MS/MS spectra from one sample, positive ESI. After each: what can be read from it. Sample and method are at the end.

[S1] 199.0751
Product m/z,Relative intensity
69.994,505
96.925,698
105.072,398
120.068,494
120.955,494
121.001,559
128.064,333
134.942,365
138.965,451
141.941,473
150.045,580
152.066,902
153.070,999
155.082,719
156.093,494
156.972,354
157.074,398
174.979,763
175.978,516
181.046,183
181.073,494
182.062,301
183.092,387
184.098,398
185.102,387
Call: Best ion formula, uncertain: C13H11O2+. Some main peaks are unassigned, so the spectrum may be mixed. Retention 286 s.

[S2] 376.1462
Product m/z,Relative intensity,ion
52.934,115,
82.099,88,
88.124,133,
88.883,130,
95.034,130,
103.002,109,
114.906,179,
122.973,93,
123.023,778,
123.048,157,
123.114,101,
124.023,136,
165.070,999,
166.072,248,
167.043,120,
174.134,120,
194.101,85,
196.089,96,
202.115,112,
206.010,85,
206.065,80,
206.113,149,
209.027,91,
233.067,88,
233.094,144,C14H14FO2+
279.211,72,
295.218,128,
299.106,107,
316.122,120,
324.206,91,
358.125,125,
359.122,85,C21H21ClFO2+ loss of NH3
359.156,80,
360.134,128,
362.112,93,
376.149,224,precursor
Call: Tentatively Haloperidol, O=C(CCCN1CCC(O)(c2ccc(Cl)cc2)CC1)c1ccc(F)cc1 (C21H23ClFNO2, [M+H]+). Likely class: Organooxygen compounds. Retention 244 s.
Ranked candidates for C21H23ClFNO2 [M+H]+: Haloperidol, O=C(CCCN1CCC(O)(c2ccc(Cl)cc2)CC1)c1ccc(F)cc1, p=58%; O=C(CCCN1CCC(O)(c2ccc(Cl)cc2)CC1)c1ccccc1F, p=5%; none of these, p=37%

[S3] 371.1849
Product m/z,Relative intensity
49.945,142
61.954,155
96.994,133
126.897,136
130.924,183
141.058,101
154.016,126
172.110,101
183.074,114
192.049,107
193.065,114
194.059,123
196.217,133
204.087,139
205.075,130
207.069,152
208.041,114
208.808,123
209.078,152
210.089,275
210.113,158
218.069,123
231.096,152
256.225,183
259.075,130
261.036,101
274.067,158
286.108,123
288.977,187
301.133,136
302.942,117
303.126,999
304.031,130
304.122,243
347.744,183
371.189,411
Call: Best ion formula, uncertain: C23H23N4O+. A better scan would help confirm this. Retention 296 s.

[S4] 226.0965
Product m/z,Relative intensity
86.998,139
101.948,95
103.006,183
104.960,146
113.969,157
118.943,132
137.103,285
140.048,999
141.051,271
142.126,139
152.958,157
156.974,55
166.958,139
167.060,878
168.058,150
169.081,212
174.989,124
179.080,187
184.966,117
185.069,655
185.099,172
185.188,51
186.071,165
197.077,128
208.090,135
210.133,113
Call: Composition C13H12N3O+; not identified further. Retention 229 s.

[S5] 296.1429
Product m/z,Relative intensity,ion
55.065,95,
95.072,148,
96.080,113,C6H10N+
99.094,104,
115.055,125,C9H7+
125.094,145,
130.059,116,C4H8N3O2+
140.055,133,
141.072,154,C8H13S+
142.065,169,C10H8N+
145.047,169,
150.809,104,
152.953,89,
154.073,151,
155.070,148,
156.083,999,C8H14NS+
156.117,80,
156.165,130,
157.019,80,
157.088,966,
158.096,317,C11H12N+
173.030,142,
188.128,104,
194.187,119,
204.135,104,
233.967,98,
239.122,98,C12H19N2OS+ loss of C2H3NO
251.083,305,C12H15N2O2S+ loss of C2H7N
277.813,125,
296.142,166,precursor
Call: Best ion formula, uncertain: C14H22N3O2S+. Likely class: Indoles and derivatives. Retention 177 s.

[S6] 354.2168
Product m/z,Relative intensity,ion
99.046,197,
102.092,139,C5H12NO+
135.046,120,
159.062,199,
169.091,127,
170.089,115,
171.103,99,
181.083,159,
194.095,999,C14H12N+
195.101,109,
196.117,204,
197.105,116,C13H13N2+
199.068,99,
202.103,243,
205.089,162,
206.098,208,
207.068,372,
207.092,141,C14H11N2+
208.063,141,
211.126,292,
216.122,155,
221.083,575,
221.101,197,
222.030,109,
222.091,546,C15H12NO+
223.091,264,
223.124,136,C15H15N2+
235.125,145,
236.129,130,
237.136,400,C16H17N2+
238.142,254,
239.093,102,
239.119,146,C15H15N2O+
311.167,148,
322.921,99,
354.213,196,precursor
Call: Tentatively methysergide, CCC(CO)NC(=O)C1C=C2c3cccc4c3c(cn4C)CC2N(C)C1 (C21H27N3O2, [M+H]+). Retention 205 s.
Ranked candidates for C21H27N3O2 [M+H]+: methysergide, CCC(CO)NC(=O)C1C=C2c3cccc4c3c(cn4C)CC2N(C)C1, p=58%; CCC(CO)NC(=O)C1C=C2c3cccc4[nH]c(C)c(c34)CC2N(C)C1, p=17%; CN1CC(C(=O)NCCCCO)C=C2c3cccc4c3c(cn4C)CC21, p=6%; CCC(CO)C(=O)NC1C=C2c3cccc4c3c(cn4C)CC2N(C)C1, p=4%; none of these, p=15%

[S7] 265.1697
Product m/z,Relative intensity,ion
47.952,186,
115.054,394,C9H7+
117.067,228,
118.065,483,C8H8N+
119.067,230,
120.081,305,C8H10N+
130.064,316,C9H8N+
131.072,247,
132.081,255,C9H10N+
144.082,216,C10H10N+
146.098,239,
158.095,480,C11H12N+
161.105,400,C10H13N2+
165.074,189,
166.075,352,
178.075,294,
179.080,283,
180.091,164,
181.098,197,
190.944,172,
191.820,169,
193.089,874,
194.094,444,C14H12N+ loss of C4H9N
195.101,183,
204.081,208,
206.096,322,C15H12N+ loss of C3H9N
207.102,377,
208.111,999,C15H14N+ loss of C3H7N
209.116,180,
218.092,275,
222.123,355,
246.144,164,
248.129,194,
249.173,172,
263.154,330,
265.169,497,precursor
Call: [M+H]+ of C18H20N2; a weak lead is mianserin, CN1CCN2c3ccccc3Cc3ccccc3C2C1 or something close to it. Retention 234 s.

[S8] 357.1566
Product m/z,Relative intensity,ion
63.979,105,
71.922,114,
81.876,82,
86.072,76,
93.861,82,
98.096,100,C6H12N+
110.095,94,C7H12N+
113.019,74,
127.029,94,
128.108,129,C7H14NO+
145.135,210,
173.856,89,
174.079,98,
182.983,317,C8H4ClO3+
184.983,89,
185.003,118,
194.995,82,C8H4ClN2O2+
196.993,98,
198.007,149,
200.008,241,
201.000,112,
213.030,999,C10H10ClO3+
214.027,223,C9H9ClNO3+
215.031,216,
216.005,89,C8H7ClNO4+
217.872,65,
222.966,78,
232.854,74,
263.130,89,C15H20ClN2+ loss of C2H6O4
270.825,76,
296.098,91,
296.163,87,
309.872,120,
313.192,78,
316.062,82,
327.119,91,
Call: Ion C17H26ClN2O4+, likely [M+H]+ of C17H25ClN2O4; structure open. Retention 263 s.
Ranked candidates for C17H25ClN2O4 [M+H]+: CCc1cc(Cl)c(OC)c(C(=O)NCC2CCCN2CCO)c1O, p=14%; CCc1cc(Cl)c(OC)c(C(=O)NCC2CCC[N+]2([O-])CC)c1O (in silico), p=3%; none of these, p=83%

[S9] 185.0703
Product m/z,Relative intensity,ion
79.963,49,
88.035,89,
96.913,57,
98.984,113,
113.044,87,
114.041,69,
115.029,65,
119.854,89,
120.951,93,
124.032,107,
124.992,75,
125.074,77,
129.070,105,C10H9+ loss of CN2O
130.067,79,
130.153,40,
138.962,87,
140.001,61,
140.049,999,C10H6N+ loss of CH3NO
141.050,200,
141.970,71,
144.076,75,
157.079,67,
160.008,69,
166.047,95,
167.059,293,C11H7N2+ loss of H2O
168.062,87,
168.115,53,
170.986,65,
185.072,334,precursor
Call: Ion C11H9N2O+, likely [M+H]+ of C11H8N2O; structure open. Retention 212 s.

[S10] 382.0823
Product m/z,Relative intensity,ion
106.142,132,
117.066,114,C4H9N2O2+
133.060,223,
157.027,127,
165.038,117,C6H10FO2S+
168.929,145,
175.909,150,
178.048,125,
185.042,132,
200.048,122,
202.062,114,
206.090,117,
217.077,114,
220.072,117,
232.106,114,
233.113,143,C15H15F2+
234.077,127,
236.979,130,
238.295,125,
254.879,145,
262.083,241,
276.743,127,
281.090,291,
282.092,254,C17H13FNO2+ loss of H2F2N2S
283.104,324,
287.086,125,
301.090,309,
302.104,483,
303.110,405,C17H14F3N2+ loss of HNO2S
315.092,148,C17H13F2N2O2+ loss of H2FNS
332.082,234,C16H15FN3O2S+ loss of CF2
334.093,241,
341.041,135,
362.079,869,C17H14F2N3O2S+ loss of HF
363.076,249,
382.084,999,precursor
Call: Likely celecoxib, Cc1ccc(-c2cc(C(F)(F)F)nn2-c2ccc(S(N)(=O)=O)cc2)cc1 (C17H14F3N3O2S, [M+H]+). Likely class: Azoles. Retention 329 s.
Ranked candidates for C17H14F3N3O2S [M+H]+: celecoxib, Cc1ccc(-c2cc(C(F)(F)F)nn2-c2ccc(S(N)(=O)=O)cc2)cc1, p=79%; none of these, p=21%

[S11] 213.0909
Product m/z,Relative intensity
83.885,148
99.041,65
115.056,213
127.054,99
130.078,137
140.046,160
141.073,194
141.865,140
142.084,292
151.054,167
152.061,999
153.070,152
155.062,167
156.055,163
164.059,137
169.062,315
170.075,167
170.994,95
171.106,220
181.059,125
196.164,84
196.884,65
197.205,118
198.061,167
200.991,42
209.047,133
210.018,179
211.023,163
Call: Composition C14H13O2+; not identified further. Some main peaks are unassigned, so the spectrum may be mixed. Retention 285 s.

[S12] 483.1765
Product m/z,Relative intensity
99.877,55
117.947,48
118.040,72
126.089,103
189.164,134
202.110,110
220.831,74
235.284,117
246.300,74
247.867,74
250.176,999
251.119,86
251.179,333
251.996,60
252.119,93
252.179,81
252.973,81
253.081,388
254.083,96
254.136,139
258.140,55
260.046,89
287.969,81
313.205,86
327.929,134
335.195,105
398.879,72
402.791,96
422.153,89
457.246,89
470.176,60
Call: Best ion formula, uncertain: C28H28NaO6+. Another ion of the same compound would help confirm this. Retention 281 s.

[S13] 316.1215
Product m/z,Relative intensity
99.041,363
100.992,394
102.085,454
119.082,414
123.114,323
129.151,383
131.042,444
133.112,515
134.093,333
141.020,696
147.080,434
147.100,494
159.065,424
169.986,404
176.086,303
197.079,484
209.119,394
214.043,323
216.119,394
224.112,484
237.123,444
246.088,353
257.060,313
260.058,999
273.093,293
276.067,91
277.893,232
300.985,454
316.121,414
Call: Best ion formula, uncertain: C17H19ClN3O+. A better scan would help confirm this. Some main peaks are unassigned, so the spectrum may be mixed. Retention 172 s.

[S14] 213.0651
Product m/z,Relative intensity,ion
46.903,115,
56.999,109,C2HO2+
80.951,93,
113.041,140,
113.986,171,
118.895,102,
119.080,96,
120.957,136,
121.856,168,
124.869,93,
127.070,152,
127.953,102,
128.066,84,
136.077,127,
140.050,844,C10H6N+ loss of C2H3NO2
141.056,102,
141.060,130,
141.126,115,
154.983,168,
157.198,84,
164.989,62,
166.052,152,
167.060,999,C11H7N2+ loss of CH2O2
168.062,136,
176.078,149,
185.069,741,C11H9N2O+ loss of CO
186.072,158,
186.097,68,
187.081,102,
198.086,127,
213.063,146,precursor
Call: Ion C12H9N2O2+, likely [M+H]+ of C12H8N2O2; structure open. Retention 212 s.
Ranked candidates for C12H8N2O2 [M+H]+: 9H-pyrido[3,4-b]indole-3-carboxylic acid, O=C(O)c1cc2c(cn1)[nH]c1ccccc12, p=38%; 9H-beta-carboline-3-carboxylic acid, O=C(O)c1cc2c3ccccc3nc-2c[nH]1, p=13%; 9H-Pyrido[3,4-b]indole-1-carboxylic acid, O=C(O)c1nccc2c1[nH]c1ccccc12, p=8%; none of these, p=41%

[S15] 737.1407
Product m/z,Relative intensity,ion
138.994,108,C7H4ClO+
140.990,155,C2H2N2NaO4+
170.848,43,
174.089,70,
189.840,44,
336.074,83,
338.077,84,
380.064,999,
381.063,175,
382.060,284,
383.074,62,
Call: Best ion formula, uncertain: C38H32Cl2N2NaO8+. Retention 318 s.

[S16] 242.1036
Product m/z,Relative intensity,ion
63.946,140,
63.977,75,
71.928,112,
91.054,999,C7H7+
91.086,112,
92.058,94,
116.044,77,
118.066,105,C8H8N+
121.050,229,C5H5N4+
121.084,87,
122.054,80,
143.060,77,C9H7N2+ loss of C3H5N3O
145.074,101,C9H9N2+ loss of C3H3N3O
146.061,101,C9H8NO+ loss of C3H4N4
155.063,138,
157.076,91,C10H9N2+ loss of C2H3N3O
163.026,91,
172.083,124,
181.083,105,
194.906,101,
197.082,75,C11H9N4+ loss of CH3NO
197.127,70,
198.061,108,
198.126,91,
199.060,82,C10H7N4O+ loss of C2H5N
199.096,80,C11H11N4+ loss of HNCO
206.914,98,
211.133,70,
216.951,77,
225.084,138,
226.152,112,
Call: Ion C12H12N5O+, likely [M+H]+ of C12H11N5O; structure open. Retention 191 s.
Ranked candidates for C12H11N5O [M+H]+: o6-benzylguanine, N=c1nc(OCc2ccccc2)c2nc[nH]c2[nH]1, p=35%; none of these, p=65%

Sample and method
MS platform: maXis
Study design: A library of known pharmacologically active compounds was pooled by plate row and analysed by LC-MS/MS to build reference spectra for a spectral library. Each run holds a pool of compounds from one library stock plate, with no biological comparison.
Run type: standard
Extract: methanol
Dose: 10 µM
Study: NIH Pharmacologically Active Library
